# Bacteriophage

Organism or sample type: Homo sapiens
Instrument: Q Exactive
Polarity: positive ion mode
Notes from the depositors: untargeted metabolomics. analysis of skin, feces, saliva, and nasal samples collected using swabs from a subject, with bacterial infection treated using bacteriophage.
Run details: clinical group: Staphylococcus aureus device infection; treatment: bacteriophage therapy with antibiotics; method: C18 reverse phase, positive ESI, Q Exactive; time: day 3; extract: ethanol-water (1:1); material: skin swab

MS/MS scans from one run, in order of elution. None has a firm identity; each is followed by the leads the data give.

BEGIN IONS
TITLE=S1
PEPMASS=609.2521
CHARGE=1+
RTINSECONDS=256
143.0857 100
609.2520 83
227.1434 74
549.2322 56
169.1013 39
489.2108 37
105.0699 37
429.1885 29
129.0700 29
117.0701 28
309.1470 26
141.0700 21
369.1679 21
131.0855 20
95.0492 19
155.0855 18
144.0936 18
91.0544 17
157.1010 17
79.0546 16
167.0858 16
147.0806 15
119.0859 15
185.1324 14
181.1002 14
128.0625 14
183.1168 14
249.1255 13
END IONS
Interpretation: C28H42NaO13+; most likely C28H42O13 as [M+Na]+. No structure assigned.
Fragment ions: 79.0546: C6H7+ | 91.0544: C7H7+ | 95.0492: C6H7O+ | 105.0699: C8H9+ | 117.0701: C9H9+ | 119.0859: C9H11+ | 128.0625: C10H8+• | 129.0700: C10H9+ | 131.0855: C10H11+ | 141.0700: C11H9+ | 143.0857: C11H11+ | 144.0936: C11H12+• | 147.0806: C10H11O+ | 155.0855: C12H11+ | 157.1010: C12H13+ | 167.0858: C13H11+ | 169.1013: C13H13+ | 183.1168: C14H15+ | 185.1324: C14H17+ | 227.1434: C16H19O+ | 249.1255: C16H18NaO+ | 309.1470: C18H22NaO3+ | 369.1679: C20H26NaO5+ | 429.1885: C22H30NaO7+ | 549.2322: C26H38NaO11+ (C2H4O2 lost) | 609.2520: precursor

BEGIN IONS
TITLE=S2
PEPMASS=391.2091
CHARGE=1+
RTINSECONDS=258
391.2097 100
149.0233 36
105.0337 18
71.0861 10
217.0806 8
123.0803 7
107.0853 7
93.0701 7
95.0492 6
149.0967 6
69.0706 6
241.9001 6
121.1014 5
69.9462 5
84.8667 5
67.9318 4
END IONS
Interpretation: Tentative composition C20H32NaO6+.
Fragment ions: 69.0706: C5H9+ | 71.0861: C5H11+ | 93.0701: C7H9+ | 95.0492: C6H7O+ | 105.0337: C7H5O+ | 107.0853: C8H11+ | 121.1014: C9H13+ | 123.0803: C8H11O+ | 149.0233: C8H5O3+ | 149.0967: C10H13O+ | 391.2097: precursor

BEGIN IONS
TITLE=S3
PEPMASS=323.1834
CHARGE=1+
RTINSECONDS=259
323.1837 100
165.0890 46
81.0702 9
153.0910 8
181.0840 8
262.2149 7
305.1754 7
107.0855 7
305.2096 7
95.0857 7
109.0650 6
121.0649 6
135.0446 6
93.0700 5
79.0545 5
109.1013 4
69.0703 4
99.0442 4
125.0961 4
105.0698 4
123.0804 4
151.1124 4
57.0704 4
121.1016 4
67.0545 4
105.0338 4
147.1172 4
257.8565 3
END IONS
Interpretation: By mass alone: 151.1124 C10H15O+, 147.1172 C11H15+, 125.0961 C8H13O+, 123.0804 C8H11O+, 121.1016 C9H13+, 121.0649 C8H9O+, 109.1013 C8H13+, 109.0650 C7H9O+, 107.0855 C8H11+, 105.0698 C8H9+, 99.0442 C5H7O2+, 95.0857 C7H11+, 93.0700 C7H9+, 81.0702 C6H9+, 79.0545 C6H7+, 69.0703 C5H9+, 67.0545 C5H7+, 57.0704 C4H9+. Tentative formulas, best first: C16H28NaO5+ (score 0.23, explains 85%).

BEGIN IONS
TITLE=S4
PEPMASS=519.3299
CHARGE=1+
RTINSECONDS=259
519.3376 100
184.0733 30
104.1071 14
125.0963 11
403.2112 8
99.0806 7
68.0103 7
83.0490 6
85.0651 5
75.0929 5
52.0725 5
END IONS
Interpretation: By mass alone: 125.0963 C8H13O+, 104.1071 C5H14NO+, 99.0806 C6H11O+, 85.0651 C5H9O+, 83.0490 C5H7O+.

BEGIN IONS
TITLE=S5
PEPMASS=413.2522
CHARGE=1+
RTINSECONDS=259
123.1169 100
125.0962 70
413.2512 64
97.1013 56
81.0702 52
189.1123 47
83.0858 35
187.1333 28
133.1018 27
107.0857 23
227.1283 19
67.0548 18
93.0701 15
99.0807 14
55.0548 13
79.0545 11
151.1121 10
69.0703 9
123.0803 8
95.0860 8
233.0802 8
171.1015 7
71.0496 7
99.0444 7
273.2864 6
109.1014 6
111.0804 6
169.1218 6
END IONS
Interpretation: By mass alone: 171.1015 C9H15O3+, 151.1121 C10H15O+, 133.1018 C10H13+, 125.0962 C8H13O+, 123.1169 C9H15+, 123.0803 C8H11O+, 111.0804 C7H11O+, 109.1014 C8H13+, 107.0857 C8H11+, 99.0807 C6H11O+, 99.0444 C5H7O2+, 97.1013 C7H13+, 95.0860 C7H11+, 93.0701 C7H9+, 83.0858 C6H11+, 81.0702 C6H9+, 79.0545 C6H7+, 71.0496 C4H7O+, 69.0703 C5H9+, 55.0548 C4H7+. Tentative formulas, best first: C22H37O7+ (score 0.34, explains 93%).

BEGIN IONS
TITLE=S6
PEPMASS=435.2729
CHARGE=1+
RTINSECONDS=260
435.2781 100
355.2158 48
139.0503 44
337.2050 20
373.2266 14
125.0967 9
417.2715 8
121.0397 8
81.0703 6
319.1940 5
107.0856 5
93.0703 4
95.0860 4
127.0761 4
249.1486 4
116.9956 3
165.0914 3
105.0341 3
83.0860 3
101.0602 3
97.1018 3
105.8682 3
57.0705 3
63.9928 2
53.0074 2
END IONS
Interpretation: By mass alone: 165.0914 C10H13O2+, 139.0503 C6H7N2O2+, 125.0967 C8H13O+, 107.0856 C8H11+, 101.0602 C5H9O2+, 97.1018 C7H13+, 95.0860 C7H11+, 93.0703 C7H9+, 83.0860 C6H11+, 81.0703 C6H9+.

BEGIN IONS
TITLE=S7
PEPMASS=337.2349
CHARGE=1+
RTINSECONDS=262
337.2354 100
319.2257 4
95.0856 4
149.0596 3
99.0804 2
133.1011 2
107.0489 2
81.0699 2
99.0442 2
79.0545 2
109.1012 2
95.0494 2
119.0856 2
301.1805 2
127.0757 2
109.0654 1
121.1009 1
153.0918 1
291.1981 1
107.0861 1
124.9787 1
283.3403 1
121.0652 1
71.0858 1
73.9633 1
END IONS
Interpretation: C18H34NaO4+; most likely C18H34O4 as [M+Na]+. No structure assigned. A better scan would help confirm this.
Fragment ions: 71.0858: C5H11+ | 79.0545: C6H7+ | 81.0699: C6H9+ | 95.0494: C6H7O+ | 95.0856: C7H11+ | 99.0442: C5H7O2+ | 99.0804: C6H11O+ | 107.0489: C7H7O+ | 107.0861: C8H11+ | 109.0654: C7H9O+ | 109.1012: C8H13+ | 119.0856: C9H11+ | 121.0652: C8H9O+ | 121.1009: C9H13+ | 127.0757: C7H11O2+ | 133.1011: C10H13+ | 153.0918: C9H13O2+ | 319.2257: C18H32NaO3+ (H2O lost) | 337.2354: precursor

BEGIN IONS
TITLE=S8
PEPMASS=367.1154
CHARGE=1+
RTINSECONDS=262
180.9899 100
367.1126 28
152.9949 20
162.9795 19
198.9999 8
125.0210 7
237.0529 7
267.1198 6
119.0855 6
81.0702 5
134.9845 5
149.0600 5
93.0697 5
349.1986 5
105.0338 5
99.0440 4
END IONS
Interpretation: Tentative formulas, best first: C14H24O9P+ (score 0.88, explains 84%). If C14H24O9P+: main product ions: 237.0529 C8H14O6P+, 198.9999 C4H8O7P+, 180.9899 C4H6O6P+, 162.9795 C4H4O5P+, 152.9949 C3H6O5P+, 149.0600 C9H9O2+, 134.9845 C3H4O4P+, 119.0855 C9H11+, 105.0338 C7H5O+, 99.0440 C5H7O2+, 93.0697 C7H9+, 81.0702 C6H9+.

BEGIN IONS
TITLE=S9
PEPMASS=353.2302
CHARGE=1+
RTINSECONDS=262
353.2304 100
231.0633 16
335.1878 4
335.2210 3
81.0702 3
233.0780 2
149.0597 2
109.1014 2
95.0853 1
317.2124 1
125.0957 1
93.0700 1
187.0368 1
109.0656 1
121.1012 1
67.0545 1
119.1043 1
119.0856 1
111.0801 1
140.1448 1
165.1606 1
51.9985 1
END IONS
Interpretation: Tentative composition C18H34NaO5+. A better scan would help confirm this.

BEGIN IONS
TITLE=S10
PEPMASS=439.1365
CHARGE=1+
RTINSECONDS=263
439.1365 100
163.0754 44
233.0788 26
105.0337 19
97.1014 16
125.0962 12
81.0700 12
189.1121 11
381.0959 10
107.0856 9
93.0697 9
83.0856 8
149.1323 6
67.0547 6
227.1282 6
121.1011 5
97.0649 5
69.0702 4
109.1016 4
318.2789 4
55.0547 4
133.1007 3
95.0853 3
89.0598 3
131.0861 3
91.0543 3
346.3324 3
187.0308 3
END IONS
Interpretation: C22H24NaO8+; most likely C22H24O8 as [M+Na]+. No structure assigned.
Fragment ions: 55.0547: C4H7+ | 67.0547: C5H7+ | 69.0702: C5H9+ | 81.0700: C6H9+ | 83.0856: C6H11+ | 89.0598: C4H9O2+ | 91.0543: C7H7+ | 93.0697: C7H9+ | 95.0853: C7H11+ | 97.0649: C6H9O+ | 97.1014: C7H13+ | 105.0337: C7H5O+ | 107.0856: C8H11+ | 109.1016: C8H13+ | 121.1011: C9H13+ | 125.0962: C8H13O+ | 131.0861: C10H11+ | 133.1007: C10H13+ | 149.1323: C11H17+ | 163.0754: C10H11O2+ | 189.1121: C9H17O4+ | 227.1282: C12H19O4+ | 233.0788: C11H14NaO4+ | 381.0959: C19H18NaO7+ (C3H6O lost) | 439.1365: precursor

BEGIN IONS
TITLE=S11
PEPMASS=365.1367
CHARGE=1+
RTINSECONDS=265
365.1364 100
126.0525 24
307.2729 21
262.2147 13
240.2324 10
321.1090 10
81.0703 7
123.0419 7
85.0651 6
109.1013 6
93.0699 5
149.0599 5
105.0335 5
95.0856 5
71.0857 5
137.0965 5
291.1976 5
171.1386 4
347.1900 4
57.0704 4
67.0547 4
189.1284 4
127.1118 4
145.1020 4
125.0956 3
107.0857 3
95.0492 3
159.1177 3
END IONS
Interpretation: Tentative composition C20H22NaO5+. A better scan would help confirm this.
Fragment ions: 57.0704: C4H9+ | 67.0547: C5H7+ | 71.0857: C5H11+ | 81.0703: C6H9+ | 85.0651: C5H9O+ | 93.0699: C7H9+ | 95.0492: C6H7O+ | 95.0856: C7H11+ | 105.0335: C7H5O+ | 107.0857: C8H11+ | 109.1013: C8H13+ | 123.0419: C5H8NaO2+ | 125.0956: C8H13O+ | 127.1118: C8H15O+ | 137.0965: C9H13O+ | 145.1020: C11H13+ | 149.0599: C9H9O2+ | 159.1177: C12H15+ | 189.1284: C13H17O+ | 321.1090: C18H18NaO4+ (C2H4O lost) | 365.1364: precursor

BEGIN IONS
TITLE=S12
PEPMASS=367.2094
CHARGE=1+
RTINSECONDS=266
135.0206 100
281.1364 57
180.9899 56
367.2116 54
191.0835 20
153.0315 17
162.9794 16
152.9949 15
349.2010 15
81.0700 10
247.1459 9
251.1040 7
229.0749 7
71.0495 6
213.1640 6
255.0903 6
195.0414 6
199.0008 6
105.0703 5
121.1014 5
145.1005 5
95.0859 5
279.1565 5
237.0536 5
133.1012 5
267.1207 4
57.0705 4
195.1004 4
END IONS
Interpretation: Tentative composition C18H32NaO6+. This ion alone may not settle the call.
Fragment ions: 57.0705: C4H9+ | 71.0495: C4H7O+ | 81.0700: C6H9+ | 95.0859: C7H11+ | 105.0703: C8H9+ | 121.1014: C9H13+ | 133.1012: C10H13+ | 145.1005: C11H13+ | 195.1004: C9H16NaO3+ | 213.1640: C16H21+ | 267.1207: C12H20NaO5+ | 279.1565: C14H24NaO4+ (C4H8O2 lost) | 281.1364: C13H22NaO5+ (C5H10O lost) | 367.2116: precursor

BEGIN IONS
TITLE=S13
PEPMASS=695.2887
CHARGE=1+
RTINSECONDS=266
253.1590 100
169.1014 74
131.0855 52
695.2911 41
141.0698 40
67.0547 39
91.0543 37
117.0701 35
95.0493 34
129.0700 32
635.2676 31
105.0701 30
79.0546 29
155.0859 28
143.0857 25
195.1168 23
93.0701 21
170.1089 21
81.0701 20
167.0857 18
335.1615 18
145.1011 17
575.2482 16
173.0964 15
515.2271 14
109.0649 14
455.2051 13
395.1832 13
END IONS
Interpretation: C32H48NaO15+; most likely C32H48O15 as [M+Na]+. No structure assigned. This ion alone may not settle the call.
Fragment ions: 67.0547: C5H7+ | 79.0546: C6H7+ | 81.0701: C6H9+ | 91.0543: C7H7+ | 93.0701: C7H9+ | 95.0493: C6H7O+ | 105.0701: C8H9+ | 109.0649: C7H9O+ | 117.0701: C9H9+ | 129.0700: C10H9+ | 131.0855: C10H11+ | 141.0698: C11H9+ | 143.0857: C11H11+ | 145.1011: C11H13+ | 155.0859: C12H11+ | 167.0857: C13H11+ | 169.1014: C13H13+ | 170.1089: C13H14+• | 173.0964: C12H13O+ | 195.1168: C15H15+ | 253.1590: C18H21O+ | 335.1615: C20H24NaO3+ | 395.1832: C22H28NaO5+ | 455.2051: C24H32NaO7+ | 515.2271: C26H36NaO9+ | 635.2676: C30H44NaO13+ (C2H4O2 lost) | 695.2911: precursor

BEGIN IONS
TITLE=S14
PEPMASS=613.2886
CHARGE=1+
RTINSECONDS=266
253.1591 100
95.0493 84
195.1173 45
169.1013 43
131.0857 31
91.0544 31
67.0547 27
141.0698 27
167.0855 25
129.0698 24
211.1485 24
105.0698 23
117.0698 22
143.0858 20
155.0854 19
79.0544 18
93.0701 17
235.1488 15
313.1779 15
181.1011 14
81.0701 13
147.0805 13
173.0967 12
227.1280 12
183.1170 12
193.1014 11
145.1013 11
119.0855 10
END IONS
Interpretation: By mass alone: 169.1013 C13H13+, 155.0854 C12H11+, 145.1013 C11H13+, 143.0858 C11H11+, 141.0698 C11H9+, 131.0857 C10H11+, 129.0698 C10H9+, 119.0855 C9H11+, 117.0698 C9H9+, 105.0698 C8H9+, 95.0493 C6H7O+, 93.0701 C7H9+, 91.0544 C7H7+, 81.0701 C6H9+, 79.0544 C6H7+, 67.0547 C5H7+. Tentative formulas, best first: C34H42N2NaO7+ (score 0.10, explains 100%).

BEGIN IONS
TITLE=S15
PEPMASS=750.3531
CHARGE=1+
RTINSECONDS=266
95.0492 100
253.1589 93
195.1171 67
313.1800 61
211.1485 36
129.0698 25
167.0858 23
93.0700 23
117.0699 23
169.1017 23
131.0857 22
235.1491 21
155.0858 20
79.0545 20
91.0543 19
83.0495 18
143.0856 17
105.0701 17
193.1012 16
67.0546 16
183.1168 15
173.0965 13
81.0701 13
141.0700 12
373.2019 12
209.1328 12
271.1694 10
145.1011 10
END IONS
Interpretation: C34H56NO17+; most likely C34H52O17 as [M+NH4]+. No structure assigned.
Fragment ions: 67.0546: C5H7+ | 79.0545: C6H7+ | 81.0701: C6H9+ | 83.0495: C5H7O+ | 91.0543: C7H7+ | 93.0700: C7H9+ | 95.0492: C6H7O+ | 105.0701: C8H9+ | 117.0699: C9H9+ | 129.0698: C10H9+ | 131.0857: C10H11+ | 141.0700: C11H9+ | 143.0856: C11H11+ | 145.1011: C11H13+ | 155.0858: C12H11+ | 167.0858: C13H11+ | 169.1017: C13H13+ | 173.0965: C12H13O+ | 183.1168: C14H15+ | 193.1012: C15H13+ | 195.1171: C15H15+ | 209.1328: C16H17+ | 211.1485: C16H19+ | 235.1491: C18H19+ | 253.1589: C18H21O+ | 271.1694: C18H23O2+ | 313.1800: C20H25O3+ | 373.2019: C22H29O5+

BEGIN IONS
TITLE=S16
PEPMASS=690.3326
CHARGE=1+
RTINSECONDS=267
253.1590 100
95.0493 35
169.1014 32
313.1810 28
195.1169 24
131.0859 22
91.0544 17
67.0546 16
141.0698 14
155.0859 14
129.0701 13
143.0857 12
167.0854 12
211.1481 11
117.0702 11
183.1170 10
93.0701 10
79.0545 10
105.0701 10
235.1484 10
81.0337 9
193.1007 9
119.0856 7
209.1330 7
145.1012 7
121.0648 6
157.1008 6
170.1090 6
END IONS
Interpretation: C32H52NO15+; most likely C32H48O15 as [M+NH4]+. No structure assigned.
Fragment ions: 67.0546: C5H7+ | 79.0545: C6H7+ | 81.0337: C5H5O+ | 91.0544: C7H7+ | 93.0701: C7H9+ | 95.0493: C6H7O+ | 105.0701: C8H9+ | 117.0702: C9H9+ | 119.0856: C9H11+ | 121.0648: C8H9O+ | 129.0701: C10H9+ | 131.0859: C10H11+ | 141.0698: C11H9+ | 143.0857: C11H11+ | 145.1012: C11H13+ | 155.0859: C12H11+ | 157.1008: C12H13+ | 167.0854: C13H11+ | 169.1014: C13H13+ | 183.1170: C14H15+ | 193.1007: C15H13+ | 195.1169: C15H15+ | 209.1330: C16H17+ | 211.1481: C16H19+ | 235.1484: C18H19+ | 253.1590: C18H21O+ | 313.1810: C20H25O3+

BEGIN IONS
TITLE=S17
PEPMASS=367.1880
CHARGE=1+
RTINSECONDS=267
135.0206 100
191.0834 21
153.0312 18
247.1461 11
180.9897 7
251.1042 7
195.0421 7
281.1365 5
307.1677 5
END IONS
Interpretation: C16H32O7P+; most likely C16H31O7P as [M+H]+. No structure assigned. This ion alone may not settle the call.
Fragment ions: 135.0206: C4H8O3P+ | 153.0312: C4H10O4P+ | 180.9897: C4H6O6P+ | 191.0834: C8H16O3P+ | 195.0421: C6H12O5P+ | 247.1461: C12H24O3P+ | 251.1042: C10H20O5P+ | 307.1677: C14H28O5P+ (C2H4O2 lost)

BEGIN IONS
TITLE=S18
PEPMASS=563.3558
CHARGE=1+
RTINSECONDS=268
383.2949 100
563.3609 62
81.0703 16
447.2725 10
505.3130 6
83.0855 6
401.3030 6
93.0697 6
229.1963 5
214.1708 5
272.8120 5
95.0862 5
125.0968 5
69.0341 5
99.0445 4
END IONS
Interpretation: By mass alone: 93.0697 C7H9+, 83.0855 C6H11+, 81.0703 C6H9+.

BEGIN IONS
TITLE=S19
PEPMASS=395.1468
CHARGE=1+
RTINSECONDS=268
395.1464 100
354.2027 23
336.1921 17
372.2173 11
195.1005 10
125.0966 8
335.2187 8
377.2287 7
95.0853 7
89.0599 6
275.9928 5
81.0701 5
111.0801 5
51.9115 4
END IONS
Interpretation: Tentative composition C21H24NaO6+. A better scan would help confirm this.
